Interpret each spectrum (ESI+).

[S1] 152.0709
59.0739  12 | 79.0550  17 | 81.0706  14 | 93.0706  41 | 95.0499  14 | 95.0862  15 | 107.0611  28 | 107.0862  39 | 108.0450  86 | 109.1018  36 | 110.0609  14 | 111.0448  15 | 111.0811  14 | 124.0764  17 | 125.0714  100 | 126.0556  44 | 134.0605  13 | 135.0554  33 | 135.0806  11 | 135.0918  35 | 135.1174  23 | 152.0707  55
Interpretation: Ion formula C8H10NO2+; adduct and structure open. Eluted at 9.7 min.

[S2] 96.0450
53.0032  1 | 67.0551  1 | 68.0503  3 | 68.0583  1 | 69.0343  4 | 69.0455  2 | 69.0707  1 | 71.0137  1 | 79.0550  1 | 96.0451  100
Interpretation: Losses from the precursor: HCN to 69.0343, CO to 68.0503. Low-mass fragments fit 69.0343 C4H5O+, 68.0503 C4H6N+. Eluted at 9.7 min.

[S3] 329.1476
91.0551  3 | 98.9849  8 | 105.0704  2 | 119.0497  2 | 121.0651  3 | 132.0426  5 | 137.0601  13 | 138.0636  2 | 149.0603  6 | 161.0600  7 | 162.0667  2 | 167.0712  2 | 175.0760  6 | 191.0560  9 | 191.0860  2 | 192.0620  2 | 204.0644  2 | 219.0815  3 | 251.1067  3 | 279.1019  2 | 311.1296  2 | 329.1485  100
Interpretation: Ion C16H22N2NaO4+, likely [M+Na]+ of C16H22N2O4; structure open. Class: Carboxylic acids and derivatives. This ion alone may not settle the call. Eluted at 9.7 min.
Assigned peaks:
329.1485 precursor
204.0644 C9H11NNaO3+
191.0860 C15H11+
191.0560 C8H10NNaO3+•
175.0760 C11H11O2+
167.0712 C9H11O3+
161.0600 C10H9O2+
149.0603 C9H9O2+
137.0601 C8H9O2+
132.0426 C6H7NNaO+
121.0651 C8H9O+
119.0497 C8H7O+
105.0704 C8H9+
91.0551 C7H7+

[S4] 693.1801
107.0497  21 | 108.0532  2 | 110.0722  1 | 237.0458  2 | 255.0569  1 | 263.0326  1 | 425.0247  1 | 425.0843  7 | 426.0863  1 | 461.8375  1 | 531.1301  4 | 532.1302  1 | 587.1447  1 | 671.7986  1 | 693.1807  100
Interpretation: Losses from the precursor: C6H10O5 to 531.1301. Low-mass fragments fit 107.0497 C7H7O+. Eluted at 9.7 min.

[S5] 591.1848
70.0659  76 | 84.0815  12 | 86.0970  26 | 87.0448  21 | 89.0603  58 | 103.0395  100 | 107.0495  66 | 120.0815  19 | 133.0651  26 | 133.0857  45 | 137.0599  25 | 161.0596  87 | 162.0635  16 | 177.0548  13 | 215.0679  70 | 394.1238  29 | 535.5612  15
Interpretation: Low-mass fragments fit 133.0651 C9H9O+, 120.0815 C8H10N+, 107.0495 C7H7O+, 103.0395 C4H7O3+, 89.0603 C4H9O2+, 87.0448 C4H7O2+, 86.0970 C5H12N+, 84.0815 C5H10N+, 70.0659 C4H8N+. Eluted at 9.7 min.

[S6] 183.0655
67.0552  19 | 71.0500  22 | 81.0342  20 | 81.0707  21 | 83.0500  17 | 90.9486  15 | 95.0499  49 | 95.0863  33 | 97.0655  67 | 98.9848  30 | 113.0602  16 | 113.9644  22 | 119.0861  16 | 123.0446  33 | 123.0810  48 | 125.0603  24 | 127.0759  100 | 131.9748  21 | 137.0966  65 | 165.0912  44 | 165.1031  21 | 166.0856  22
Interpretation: Ion C9H11O4+, likely [M+H]+ of C9H10O4; structure open. Eluted at 9.7 min.
Assigned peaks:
127.0759 C7H11O2+ (loss of C2O2)
125.0603 C7H9O2+ (loss of C2H2O2)
123.0446 C7H7O2+ (loss of C2H4O2)
113.0602 C6H9O2+ (loss of C3H2O2)
97.0655 C6H9O+ (loss of C3H2O3)
95.0863 C7H11+ (loss of C2O4)
95.0499 C6H7O+ (loss of C3H4O3)
83.0500 C5H7O+
81.0707 C6H9+
81.0342 C5H5O+
71.0500 C4H7O+
67.0552 C5H7+

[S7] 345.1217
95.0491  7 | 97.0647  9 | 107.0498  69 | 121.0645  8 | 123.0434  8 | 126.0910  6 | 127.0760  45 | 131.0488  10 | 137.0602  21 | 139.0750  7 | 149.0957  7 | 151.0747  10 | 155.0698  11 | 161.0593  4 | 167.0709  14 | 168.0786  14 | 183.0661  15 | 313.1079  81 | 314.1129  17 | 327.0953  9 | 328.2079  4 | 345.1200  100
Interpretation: Low-mass fragments fit 127.0760 C7H11O2+, 107.0498 C7H7O+. Eluted at 9.7 min.

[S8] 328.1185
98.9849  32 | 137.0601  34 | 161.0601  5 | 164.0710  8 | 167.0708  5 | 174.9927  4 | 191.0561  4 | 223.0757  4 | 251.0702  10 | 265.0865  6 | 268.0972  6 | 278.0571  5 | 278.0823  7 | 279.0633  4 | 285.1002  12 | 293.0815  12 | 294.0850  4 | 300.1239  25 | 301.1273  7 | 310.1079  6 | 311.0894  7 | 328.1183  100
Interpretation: Ion formula probably C18H18NO5+. Eluted at 9.6 min.
Assigned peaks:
328.1183 precursor
300.1239 C17H18NO4+ (loss of CO)
293.0815 C18H13O4+ (loss of H2O + NH3)
285.1002 C16H15NO4+•
278.0823 C17H12NO3+ (loss of CH6O2)
265.0865 C17H13O3+ (loss of CH5NO2)
223.0757 C15H11O2+
167.0708 C9H11O3+
164.0710 C9H10NO2+
161.0601 C10H9O2+
137.0601 C8H9O2+

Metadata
Sample origin: Cyrtopodium glutiniferum
Mass spectrometer: Q Exactive Plus
Preparation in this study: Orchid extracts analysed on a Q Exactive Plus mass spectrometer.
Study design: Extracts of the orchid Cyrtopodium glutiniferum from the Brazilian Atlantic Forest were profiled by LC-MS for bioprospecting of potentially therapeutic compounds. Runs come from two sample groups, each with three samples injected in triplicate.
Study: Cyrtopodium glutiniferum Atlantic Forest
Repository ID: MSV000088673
